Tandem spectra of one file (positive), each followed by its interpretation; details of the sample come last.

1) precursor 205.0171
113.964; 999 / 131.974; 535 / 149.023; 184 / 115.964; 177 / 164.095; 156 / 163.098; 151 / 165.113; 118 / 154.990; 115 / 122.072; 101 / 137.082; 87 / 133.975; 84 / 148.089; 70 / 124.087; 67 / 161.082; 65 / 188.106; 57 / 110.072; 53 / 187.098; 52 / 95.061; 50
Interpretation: Likely iron adduct ion: FeC7H9N4+. Eluted at 359 s.

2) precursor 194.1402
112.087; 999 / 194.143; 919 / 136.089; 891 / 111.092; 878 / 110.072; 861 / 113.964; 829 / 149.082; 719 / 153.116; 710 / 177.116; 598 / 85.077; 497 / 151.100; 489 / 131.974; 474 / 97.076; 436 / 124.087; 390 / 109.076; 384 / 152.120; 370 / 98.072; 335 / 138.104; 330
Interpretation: Mass differences fit C2H7N to 149.082. By mass alone: 124.087 C6H10N3+, 112.087 C5H10N3+, 111.092 C6H11N2+, 110.072 C5H8N3+, 109.076 C6H9N2+, 98.072 C4H8N3+, 97.076 C5H9N2+, 85.077 C4H9N2+. Possible markers: 110.072 (histidine immonium). Formula: undetermined. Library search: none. Eluted at 359 s.

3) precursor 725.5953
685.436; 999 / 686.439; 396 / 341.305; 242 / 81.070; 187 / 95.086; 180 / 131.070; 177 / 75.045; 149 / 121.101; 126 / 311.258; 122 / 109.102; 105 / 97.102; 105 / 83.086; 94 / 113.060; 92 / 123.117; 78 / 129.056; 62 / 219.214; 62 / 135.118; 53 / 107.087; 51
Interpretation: By mass alone: 123.117 C9H15+, 121.101 C9H13+, 113.060 C6H9O2+, 109.102 C8H13+, 97.102 C7H13+, 95.086 C7H11+, 83.086 C6H11+, 81.070 C6H9+, 75.045 C3H7O2+. Formula: undetermined. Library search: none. Eluted at 360 s.

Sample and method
Species: Homo sapiens
Mass spectrometer: Q Exactive
Preparation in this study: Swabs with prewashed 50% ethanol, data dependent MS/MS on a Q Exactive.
This injection: extract: 50% ethanol swab; material: skin or object surface swab
Data set: MS Group 4 Person 4.1 through 4.4
